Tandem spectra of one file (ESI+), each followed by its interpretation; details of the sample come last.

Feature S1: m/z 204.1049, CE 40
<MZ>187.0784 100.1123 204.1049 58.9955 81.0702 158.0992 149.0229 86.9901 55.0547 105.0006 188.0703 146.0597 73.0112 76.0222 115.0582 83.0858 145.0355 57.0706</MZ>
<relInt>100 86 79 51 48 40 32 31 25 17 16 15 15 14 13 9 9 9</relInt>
<ann>"C9H15O2S+ loss of NH3" "C6H14N+ loss of C3H4O2S" "precursor" "C2H3S+ loss of C7H15NO2" "C6H9+ loss of C3H9NO2S" "C8H16NS+ loss of CH2O2" "" "C3H3OS+ loss of C6H15NO" "C4H7+ loss of C5H11NO2S" "C3H5O2S+ loss of C6H13N" "" "" "C3H5S+ loss of C6H13NO2" "C2H6NS+ loss of C7H12O2" "C6H11S+ loss of C3H7NO2" "C6H11+ loss of C3H7NO2S" "" "C4H9+ loss of C5H9NO2S"</ann>
ID: Tentatively 2-pentyl-1,3-thiazolidine-4-carboxylic acid, CCCCCC1NC(C(=O)O)CS1 or a related isomer (C9H17NO2S, [M+H]+). Likely class: Carboxylic acids and derivatives. (p = 0.51). Elutes at 4.8 min.
Possible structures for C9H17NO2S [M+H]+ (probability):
- 2-pentyl-1,3-thiazolidine-4-carboxylic acid, CCCCCC1NC(C(=O)O)CS1: 0.41
- 2-pentan-2-yl-1,3-thiazolidine-4-carboxylic acid, CCCC(C)C1NC(C(=O)O)CS1: 0.07
- not listed: 0.52

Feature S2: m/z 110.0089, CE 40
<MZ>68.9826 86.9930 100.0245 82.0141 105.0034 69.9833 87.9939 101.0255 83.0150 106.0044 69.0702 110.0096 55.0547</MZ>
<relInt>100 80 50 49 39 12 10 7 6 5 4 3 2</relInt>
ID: Probably not a sample metabolite as such: magnesium adduct ion, MgC3H4NO2+. (p = 0.88). Elutes at 4.8 min.

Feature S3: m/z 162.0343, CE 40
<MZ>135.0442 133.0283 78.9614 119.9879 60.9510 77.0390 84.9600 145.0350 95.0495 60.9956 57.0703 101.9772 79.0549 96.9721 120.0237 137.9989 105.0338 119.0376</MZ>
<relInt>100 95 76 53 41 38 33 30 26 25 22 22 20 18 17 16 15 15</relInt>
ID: Precursor loses C2H2O to 120.0237, C3H6 to 119.9879. No confident formula. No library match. Elutes at 4.9 min.

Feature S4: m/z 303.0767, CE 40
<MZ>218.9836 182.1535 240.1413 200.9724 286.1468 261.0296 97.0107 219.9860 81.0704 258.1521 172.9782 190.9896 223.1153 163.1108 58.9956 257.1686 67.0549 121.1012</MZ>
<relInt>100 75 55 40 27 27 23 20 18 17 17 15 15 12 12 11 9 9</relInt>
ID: Low-mass fragments fit 121.1012 C9H13+, 81.0704 C6H9+. No confident formula. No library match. The spectrum may be mixed. Elutes at 4.9 min.

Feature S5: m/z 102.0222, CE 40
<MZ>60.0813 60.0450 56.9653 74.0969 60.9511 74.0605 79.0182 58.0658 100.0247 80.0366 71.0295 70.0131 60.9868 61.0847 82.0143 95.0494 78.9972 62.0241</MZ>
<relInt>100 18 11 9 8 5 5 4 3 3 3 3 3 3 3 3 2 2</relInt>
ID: No confident formula. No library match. The spectrum may be mixed. Elutes at 4.9 min.

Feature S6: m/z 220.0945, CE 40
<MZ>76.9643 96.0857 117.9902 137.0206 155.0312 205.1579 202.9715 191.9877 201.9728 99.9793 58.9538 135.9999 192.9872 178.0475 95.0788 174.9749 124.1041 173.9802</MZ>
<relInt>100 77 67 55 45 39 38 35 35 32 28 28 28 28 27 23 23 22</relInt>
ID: Precursor loses C3H6 to 178.0475. No confident formula. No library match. Elutes at 4.9 min.

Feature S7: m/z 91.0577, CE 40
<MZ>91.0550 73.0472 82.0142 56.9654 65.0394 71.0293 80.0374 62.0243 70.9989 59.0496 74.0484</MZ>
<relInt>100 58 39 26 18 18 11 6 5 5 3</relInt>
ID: Precursor loses H2O to 73.0472. No confident formula. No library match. The spectrum may be mixed. Elutes at 5.0 min.

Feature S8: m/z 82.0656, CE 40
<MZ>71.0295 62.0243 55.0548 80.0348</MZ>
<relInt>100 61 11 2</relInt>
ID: Low-mass fragments fit 55.0548 C4H7+. No confident formula. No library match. The spectrum may be mixed. Elutes at 5.0 min.

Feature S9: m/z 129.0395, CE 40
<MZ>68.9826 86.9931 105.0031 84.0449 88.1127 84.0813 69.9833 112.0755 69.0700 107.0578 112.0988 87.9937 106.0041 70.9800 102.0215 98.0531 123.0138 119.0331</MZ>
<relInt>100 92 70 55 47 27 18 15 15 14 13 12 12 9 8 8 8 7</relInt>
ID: Probably not a sample metabolite as such: magnesium adduct ion, MgC4H9O3+. (p = 0.91) The spectrum may be mixed. Elutes at 5.1 min.

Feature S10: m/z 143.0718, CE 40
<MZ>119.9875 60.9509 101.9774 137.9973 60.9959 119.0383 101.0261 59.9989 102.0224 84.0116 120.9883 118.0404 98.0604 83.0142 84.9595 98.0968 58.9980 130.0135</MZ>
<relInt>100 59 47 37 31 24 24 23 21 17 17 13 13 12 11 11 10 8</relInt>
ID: No confident formula. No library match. The spectrum may be mixed. Elutes at 5.1 min.

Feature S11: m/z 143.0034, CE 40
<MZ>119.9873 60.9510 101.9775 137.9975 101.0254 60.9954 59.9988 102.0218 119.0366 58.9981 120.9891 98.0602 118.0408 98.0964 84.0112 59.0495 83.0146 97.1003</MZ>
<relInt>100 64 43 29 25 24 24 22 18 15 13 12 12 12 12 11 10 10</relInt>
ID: No confident formula. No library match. The spectrum may be mixed. Elutes at 5.1 min.

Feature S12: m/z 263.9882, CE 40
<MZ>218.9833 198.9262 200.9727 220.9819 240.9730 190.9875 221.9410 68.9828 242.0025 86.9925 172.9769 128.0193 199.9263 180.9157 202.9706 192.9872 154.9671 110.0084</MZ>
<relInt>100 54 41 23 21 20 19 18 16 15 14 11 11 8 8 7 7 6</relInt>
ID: Likely inorganic or metal-containing ion. (p = 0.80). Elutes at 5.1 min.

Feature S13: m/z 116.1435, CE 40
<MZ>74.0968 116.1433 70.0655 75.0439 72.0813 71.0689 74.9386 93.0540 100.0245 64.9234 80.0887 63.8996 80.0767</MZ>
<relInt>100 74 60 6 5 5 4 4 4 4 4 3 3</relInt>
<ann>"C4H12N+ loss of C3H6" "precursor" "" "" "C4H10N+ loss of C3H8" "" "" "" "" "" "" "" ""</ann>
ID: Ion C7H18N+, likely [M+H]+ of C7H17N; structure open. Likely class: Organonitrogen compounds. (p = 0.87). Elutes at 5.1 min.

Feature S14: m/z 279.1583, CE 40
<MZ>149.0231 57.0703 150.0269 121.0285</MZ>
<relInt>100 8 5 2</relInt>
<ann>"C8H5O3+ loss of C8H18O" "C4H9+" "" ""</ann>
ID: Tentatively Dibutyl phthalate, CCCCOC(=O)c1ccccc1C(=O)OCCCC or a related isomer (C16H22O4, [M+H]+). Likely class: Benzene and substituted derivatives. (p = 0.67). Elutes at 5.1 min.
Possible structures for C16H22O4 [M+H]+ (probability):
- Dibutyl phthalate, CCCCOC(=O)c1ccccc1C(=O)OCCCC: 0.67
- Diisobutyl phthalate, CC(C)COC(=O)c1ccccc1C(=O)OCC(C)C: 0.08
- not listed: 0.25

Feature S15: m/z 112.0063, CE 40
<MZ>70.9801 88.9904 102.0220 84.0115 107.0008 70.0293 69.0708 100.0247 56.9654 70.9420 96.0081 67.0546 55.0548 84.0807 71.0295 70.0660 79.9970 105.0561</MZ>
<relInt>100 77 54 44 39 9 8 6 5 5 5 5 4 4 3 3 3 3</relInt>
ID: Probably not a sample metabolite as such: calcium adduct ion, CaC3H6NO+. (p = 0.65). Elutes at 5.2 min.

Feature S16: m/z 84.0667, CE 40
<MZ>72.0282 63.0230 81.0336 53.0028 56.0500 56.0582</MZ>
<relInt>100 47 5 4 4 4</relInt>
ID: No confident formula. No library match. The spectrum may be mixed. Elutes at 5.2 min.

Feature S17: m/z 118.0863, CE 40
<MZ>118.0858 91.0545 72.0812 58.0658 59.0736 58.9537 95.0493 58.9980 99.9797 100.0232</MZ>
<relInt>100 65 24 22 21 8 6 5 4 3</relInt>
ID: Composition C5H12NO2+; not identified further. The spectrum may be mixed. Elutes at 5.2 min.

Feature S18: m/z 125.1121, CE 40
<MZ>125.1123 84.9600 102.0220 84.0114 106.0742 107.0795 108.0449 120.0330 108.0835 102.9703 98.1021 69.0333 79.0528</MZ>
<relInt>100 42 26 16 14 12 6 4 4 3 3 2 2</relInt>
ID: No confident formula. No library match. The spectrum may be mixed. Elutes at 5.2 min.

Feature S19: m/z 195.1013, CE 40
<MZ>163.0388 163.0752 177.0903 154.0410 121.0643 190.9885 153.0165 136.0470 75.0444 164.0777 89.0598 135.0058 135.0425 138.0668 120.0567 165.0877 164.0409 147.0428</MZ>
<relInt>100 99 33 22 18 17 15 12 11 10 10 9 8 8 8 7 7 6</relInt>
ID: Ion C11H15O3+, likely [M+H]+ of C11H14O3; structure open. Elutes at 5.2 min.

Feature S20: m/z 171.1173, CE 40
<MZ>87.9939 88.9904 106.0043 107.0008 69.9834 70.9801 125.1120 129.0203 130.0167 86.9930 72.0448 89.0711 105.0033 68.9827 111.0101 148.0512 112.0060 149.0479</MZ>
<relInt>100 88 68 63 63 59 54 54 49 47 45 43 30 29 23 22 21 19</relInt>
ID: Precursor loses CH2O2 to 125.1120. No confident formula. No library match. The spectrum may be mixed. Elutes at 5.2 min.

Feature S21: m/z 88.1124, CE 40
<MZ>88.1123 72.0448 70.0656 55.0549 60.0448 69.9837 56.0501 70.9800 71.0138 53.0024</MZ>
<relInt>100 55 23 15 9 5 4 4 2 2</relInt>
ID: No confident formula. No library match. Elutes at 5.3 min.

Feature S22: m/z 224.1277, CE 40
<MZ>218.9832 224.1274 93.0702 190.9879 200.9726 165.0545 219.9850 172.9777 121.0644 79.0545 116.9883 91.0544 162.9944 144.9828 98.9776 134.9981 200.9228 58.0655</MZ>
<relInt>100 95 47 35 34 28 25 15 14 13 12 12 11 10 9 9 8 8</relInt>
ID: Ion formula probably C12H18NO3+. Some main peaks are unassigned, so the spectrum may be mixed. Elutes at 5.5 min.

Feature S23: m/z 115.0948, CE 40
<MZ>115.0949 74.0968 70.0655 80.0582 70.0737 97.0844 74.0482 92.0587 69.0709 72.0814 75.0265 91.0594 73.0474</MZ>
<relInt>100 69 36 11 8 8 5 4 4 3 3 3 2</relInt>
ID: Precursor loses H2O to 97.0844, H2O + NH3 to 80.0582, CH3NO to 70.0737. No confident formula. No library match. Elutes at 5.5 min.

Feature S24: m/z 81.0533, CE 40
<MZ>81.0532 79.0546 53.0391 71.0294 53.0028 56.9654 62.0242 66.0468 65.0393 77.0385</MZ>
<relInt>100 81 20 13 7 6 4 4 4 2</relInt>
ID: No confident formula. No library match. The spectrum may be mixed. Elutes at 5.5 min.

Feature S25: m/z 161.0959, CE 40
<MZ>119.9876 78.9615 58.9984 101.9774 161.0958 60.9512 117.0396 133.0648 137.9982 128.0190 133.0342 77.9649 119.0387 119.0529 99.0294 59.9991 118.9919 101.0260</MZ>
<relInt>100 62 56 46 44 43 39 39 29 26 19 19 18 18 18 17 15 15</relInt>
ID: Ion formula probably C11H13O+. Some main peaks are unassigned, so the spectrum may be mixed. The spectrum may be mixed. Elutes at 5.5 min.

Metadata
Organism: Homo sapiens
Acquired on: Thermo Orbitrap Exploris 120
Sample metadata: material: whole blood; method: positive ion mode, C18; chromatography: Reversed phase; ACQUITY UPLC BEH C18 (100 x 2.1mm,1.7um)
Study: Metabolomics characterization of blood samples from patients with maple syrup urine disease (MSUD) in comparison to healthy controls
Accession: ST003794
